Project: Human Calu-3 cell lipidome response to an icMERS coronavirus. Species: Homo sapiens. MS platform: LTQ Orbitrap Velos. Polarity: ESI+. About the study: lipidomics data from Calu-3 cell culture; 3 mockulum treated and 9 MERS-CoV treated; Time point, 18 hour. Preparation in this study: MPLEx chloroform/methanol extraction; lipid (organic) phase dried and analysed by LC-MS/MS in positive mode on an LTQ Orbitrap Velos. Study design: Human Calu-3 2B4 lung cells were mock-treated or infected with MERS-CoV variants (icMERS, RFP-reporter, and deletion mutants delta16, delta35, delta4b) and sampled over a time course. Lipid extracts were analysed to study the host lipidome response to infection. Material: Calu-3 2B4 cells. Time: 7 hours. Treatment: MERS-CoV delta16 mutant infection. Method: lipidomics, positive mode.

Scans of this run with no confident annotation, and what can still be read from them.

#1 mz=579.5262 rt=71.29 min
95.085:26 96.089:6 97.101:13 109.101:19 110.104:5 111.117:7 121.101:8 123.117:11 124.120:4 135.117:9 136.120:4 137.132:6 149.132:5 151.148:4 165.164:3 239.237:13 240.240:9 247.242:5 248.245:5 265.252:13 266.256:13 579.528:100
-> By mass alone: 165.164 C12H21+, 151.148 C11H19+, 149.132 C11H17+, 137.132 C10H17+, 135.117 C10H15+, 123.117 C9H15+, 121.101 C9H13+, 111.117 C8H15+, 109.101 C8H13+, 97.101 C7H13+, 95.085 C7H11+. Formula: undetermined. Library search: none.

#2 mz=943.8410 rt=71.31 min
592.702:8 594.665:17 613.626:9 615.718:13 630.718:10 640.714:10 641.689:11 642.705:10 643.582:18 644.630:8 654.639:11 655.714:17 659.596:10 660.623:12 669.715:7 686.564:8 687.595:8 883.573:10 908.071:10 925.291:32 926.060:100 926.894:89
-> Tentative composition C59H111N2O6+. This ion alone may not settle the call.

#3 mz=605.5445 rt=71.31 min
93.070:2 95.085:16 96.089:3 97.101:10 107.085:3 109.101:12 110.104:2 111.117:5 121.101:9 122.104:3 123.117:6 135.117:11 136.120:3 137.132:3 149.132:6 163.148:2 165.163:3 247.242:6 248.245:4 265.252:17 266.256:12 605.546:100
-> By mass alone: 165.163 C12H21+, 163.148 C12H19+, 149.132 C11H17+, 137.132 C10H17+, 135.117 C10H15+, 123.117 C9H15+, 121.101 C9H13+, 111.117 C8H15+, 109.101 C8H13+, 107.085 C8H11+, 97.101 C7H13+, 95.085 C7H11+, 93.070 C7H9+. Formula: undetermined. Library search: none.

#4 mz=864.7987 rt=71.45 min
311.233:5 537.569:23 538.535:4 550.580:3 551.609:6 552.572:8[C36H74NO2+] 563.578:9 564.577:16 565.613:57 566.579:100 577.613:50 578.586:94[C38H76NO2+] 591.623:48 592.600:100[C39H78NO2+] 593.596:2 594.634:3 605.633:5 606.618:12[C40H80NO2+] 609.571:6 620.649:3 623.598:3 848.711:22
-> Tentative composition C54H106NO6+. This scan alone may not settle the call.

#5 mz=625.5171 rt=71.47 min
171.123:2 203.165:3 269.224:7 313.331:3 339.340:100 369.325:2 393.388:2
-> Tentative composition C39H70NaO4+. This ion alone may not settle the call. Much of the strong signal is not assigned to this ion.

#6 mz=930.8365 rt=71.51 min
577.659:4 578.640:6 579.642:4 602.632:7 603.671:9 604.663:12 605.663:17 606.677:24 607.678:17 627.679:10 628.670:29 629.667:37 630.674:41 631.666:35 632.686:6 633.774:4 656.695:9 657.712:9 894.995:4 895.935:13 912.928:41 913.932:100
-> Tentative composition C59H110NO6+. What was isolated is the M+2 isotope of that ion.

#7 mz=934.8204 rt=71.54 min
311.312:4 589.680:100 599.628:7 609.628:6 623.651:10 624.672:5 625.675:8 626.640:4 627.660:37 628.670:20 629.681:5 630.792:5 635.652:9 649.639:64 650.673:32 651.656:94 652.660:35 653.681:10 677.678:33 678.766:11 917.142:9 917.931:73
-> Tentative composition C61H108NO5+. This scan alone may not settle the call.

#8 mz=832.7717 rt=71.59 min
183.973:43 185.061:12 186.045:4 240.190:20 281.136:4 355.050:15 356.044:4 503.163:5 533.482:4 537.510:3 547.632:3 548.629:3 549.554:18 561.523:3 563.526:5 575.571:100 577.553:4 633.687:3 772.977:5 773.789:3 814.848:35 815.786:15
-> Tentative composition C53H102NO5+. This scan alone may not settle the call.

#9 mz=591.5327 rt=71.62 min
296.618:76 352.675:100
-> Composition C38H71O4+; not identified further. This scan alone may not settle the call.

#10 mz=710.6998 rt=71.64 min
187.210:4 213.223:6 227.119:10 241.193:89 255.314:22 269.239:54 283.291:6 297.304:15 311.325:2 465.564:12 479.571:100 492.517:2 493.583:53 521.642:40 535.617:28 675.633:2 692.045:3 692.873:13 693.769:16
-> Tentative composition C45H92NO4+. This scan alone may not settle the call.

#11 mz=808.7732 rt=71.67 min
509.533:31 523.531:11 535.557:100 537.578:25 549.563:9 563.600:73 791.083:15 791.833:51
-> Tentative composition C51H102NO5+. This scan alone may not settle the call.

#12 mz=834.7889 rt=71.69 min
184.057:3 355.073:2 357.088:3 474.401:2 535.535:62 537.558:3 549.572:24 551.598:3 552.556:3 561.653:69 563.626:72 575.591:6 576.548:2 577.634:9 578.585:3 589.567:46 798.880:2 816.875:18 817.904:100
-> Tentative composition C53H104NO5+. This scan alone may not settle the call.

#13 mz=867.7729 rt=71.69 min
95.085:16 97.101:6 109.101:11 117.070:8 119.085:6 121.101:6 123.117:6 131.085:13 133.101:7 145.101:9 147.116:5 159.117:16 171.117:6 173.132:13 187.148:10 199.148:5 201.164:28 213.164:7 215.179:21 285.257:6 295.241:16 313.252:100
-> By mass alone: 173.132 C13H17+, 171.117 C13H15+, 159.117 C12H15+, 147.116 C11H15+, 145.101 C11H13+, 133.101 C10H13+, 131.085 C10H11+, 123.117 C9H15+, 121.101 C9H13+, 119.085 C9H11+, 117.070 C9H9+, 109.101 C8H13+, 97.101 C7H13+, 95.085 C7H11+. Formula: undetermined. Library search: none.

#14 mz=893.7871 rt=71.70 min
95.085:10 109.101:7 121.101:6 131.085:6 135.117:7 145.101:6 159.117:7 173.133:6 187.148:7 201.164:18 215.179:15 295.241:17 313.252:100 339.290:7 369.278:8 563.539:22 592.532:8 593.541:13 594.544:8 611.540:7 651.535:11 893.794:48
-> By mass alone: 173.133 C13H17+, 159.117 C12H15+, 145.101 C11H13+, 135.117 C10H15+, 131.085 C10H11+, 121.101 C9H13+, 109.101 C8H13+, 95.085 C7H11+. Formula: undetermined. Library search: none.

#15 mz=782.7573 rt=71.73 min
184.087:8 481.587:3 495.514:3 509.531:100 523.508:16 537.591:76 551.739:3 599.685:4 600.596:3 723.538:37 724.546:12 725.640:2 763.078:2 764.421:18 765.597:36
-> Tentative composition C49H100NO5+. Much of the strong signal is not assigned to this ion.
